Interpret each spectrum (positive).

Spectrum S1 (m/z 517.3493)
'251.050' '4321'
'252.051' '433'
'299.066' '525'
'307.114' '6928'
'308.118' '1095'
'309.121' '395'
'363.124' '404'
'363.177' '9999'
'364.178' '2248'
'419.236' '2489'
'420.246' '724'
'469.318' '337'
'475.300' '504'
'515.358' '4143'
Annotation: Tentative formulas, best first: C38H45O+ (score 0.34, explains 64%). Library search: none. tR 8.3 min.

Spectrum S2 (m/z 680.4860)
'439.203' '1178' = C26H32O4P+
'495.271' '9999'
'496.271' '3637'
'551.334' '9306'
'552.278' '947'
'552.341' '3696'
'553.334' '1016'
'607.396' '9203' = C38H56O4P+ (loss of C4H11N)
'608.400' '2575'
'663.459' '8451' = C42H64O4P+ (loss of NH3)
'664.467' '4653'
'677.410' '3176'
'678.420' '2851'
Annotation: Tentative composition C42H67NO4P+. tR 8.5 min.

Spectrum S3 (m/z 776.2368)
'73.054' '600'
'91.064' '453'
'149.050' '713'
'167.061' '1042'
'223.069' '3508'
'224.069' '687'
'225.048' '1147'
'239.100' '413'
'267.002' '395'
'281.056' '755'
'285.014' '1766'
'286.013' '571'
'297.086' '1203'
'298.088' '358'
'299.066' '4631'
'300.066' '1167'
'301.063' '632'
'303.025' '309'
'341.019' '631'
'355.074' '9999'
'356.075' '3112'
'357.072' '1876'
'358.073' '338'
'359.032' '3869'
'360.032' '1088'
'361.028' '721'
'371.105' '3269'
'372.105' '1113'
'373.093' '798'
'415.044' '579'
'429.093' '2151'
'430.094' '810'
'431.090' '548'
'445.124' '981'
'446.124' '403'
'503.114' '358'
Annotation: Likely siloxane background ion. tR 8.5 min.

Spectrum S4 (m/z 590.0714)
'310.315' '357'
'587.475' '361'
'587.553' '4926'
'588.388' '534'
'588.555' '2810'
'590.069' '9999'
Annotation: Likely inorganic or metal-containing ion. This scan alone may not settle the call. tR 8.6 min.

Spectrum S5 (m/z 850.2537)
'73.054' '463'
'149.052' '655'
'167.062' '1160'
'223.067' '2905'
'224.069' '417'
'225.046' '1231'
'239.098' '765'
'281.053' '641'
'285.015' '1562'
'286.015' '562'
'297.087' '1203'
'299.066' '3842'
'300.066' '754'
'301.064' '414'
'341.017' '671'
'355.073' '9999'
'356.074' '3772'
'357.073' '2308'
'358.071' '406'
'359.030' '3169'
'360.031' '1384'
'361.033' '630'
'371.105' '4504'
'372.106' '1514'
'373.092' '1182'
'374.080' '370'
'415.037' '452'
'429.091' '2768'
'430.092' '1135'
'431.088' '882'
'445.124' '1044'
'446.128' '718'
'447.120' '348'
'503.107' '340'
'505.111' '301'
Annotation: Likely siloxane background ion. tR 9.0 min.

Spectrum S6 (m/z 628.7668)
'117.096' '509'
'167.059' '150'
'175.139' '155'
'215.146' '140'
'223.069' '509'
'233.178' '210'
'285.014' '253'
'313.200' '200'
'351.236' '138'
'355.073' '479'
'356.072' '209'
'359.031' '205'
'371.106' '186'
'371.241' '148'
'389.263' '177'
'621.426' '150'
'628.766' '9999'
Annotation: Likely siloxane background ion. This scan alone may not settle the call. tR 9.1 min.

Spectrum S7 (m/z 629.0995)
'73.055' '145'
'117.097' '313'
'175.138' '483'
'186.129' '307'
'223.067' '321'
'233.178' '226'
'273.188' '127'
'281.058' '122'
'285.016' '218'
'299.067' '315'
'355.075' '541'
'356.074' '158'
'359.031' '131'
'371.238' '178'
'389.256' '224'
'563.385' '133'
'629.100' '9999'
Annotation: Likely siloxane background ion. This scan alone may not settle the call. tR 9.1 min.

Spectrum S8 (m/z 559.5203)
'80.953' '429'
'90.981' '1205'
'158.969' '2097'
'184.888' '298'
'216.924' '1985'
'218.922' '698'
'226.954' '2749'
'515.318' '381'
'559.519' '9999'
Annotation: Likely inorganic or metal-containing ion. tR 9.6 min.

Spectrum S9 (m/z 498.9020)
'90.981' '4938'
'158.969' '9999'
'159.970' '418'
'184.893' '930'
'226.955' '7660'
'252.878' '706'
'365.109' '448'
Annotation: Probably not a sample metabolite as such: salt cluster ion, C7H3O10F6Na6+. tR 9.7 min.

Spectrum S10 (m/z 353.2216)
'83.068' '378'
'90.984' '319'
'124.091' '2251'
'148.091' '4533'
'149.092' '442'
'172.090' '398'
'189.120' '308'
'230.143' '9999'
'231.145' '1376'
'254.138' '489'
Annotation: Probably not a sample metabolite as such: magnesium adduct ion, MgC13H35N3O4S+. This scan alone may not settle the call. tR 9.7 min.

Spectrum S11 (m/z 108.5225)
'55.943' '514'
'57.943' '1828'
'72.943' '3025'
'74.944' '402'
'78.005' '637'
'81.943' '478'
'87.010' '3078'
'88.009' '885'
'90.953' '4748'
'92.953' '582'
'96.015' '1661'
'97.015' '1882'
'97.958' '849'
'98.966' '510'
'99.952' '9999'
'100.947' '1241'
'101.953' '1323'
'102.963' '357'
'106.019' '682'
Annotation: Likely inorganic or metal-containing ion. tR 9.8 min.

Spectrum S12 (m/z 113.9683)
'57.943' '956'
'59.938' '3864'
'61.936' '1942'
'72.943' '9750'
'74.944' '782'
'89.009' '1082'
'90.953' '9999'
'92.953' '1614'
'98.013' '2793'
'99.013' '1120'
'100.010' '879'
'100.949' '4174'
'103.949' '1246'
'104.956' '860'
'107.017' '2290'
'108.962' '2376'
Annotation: Likely inorganic or metal-containing ion. tR 9.8 min.

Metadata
Organism or sample type: Staphylococcus aureus
Acquired on: maXis
Preparation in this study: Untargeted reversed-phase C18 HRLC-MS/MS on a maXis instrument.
This injection: method: RP-C18 untargeted HRLC-MS/MS, maXis; medium: CA-MHB
Title: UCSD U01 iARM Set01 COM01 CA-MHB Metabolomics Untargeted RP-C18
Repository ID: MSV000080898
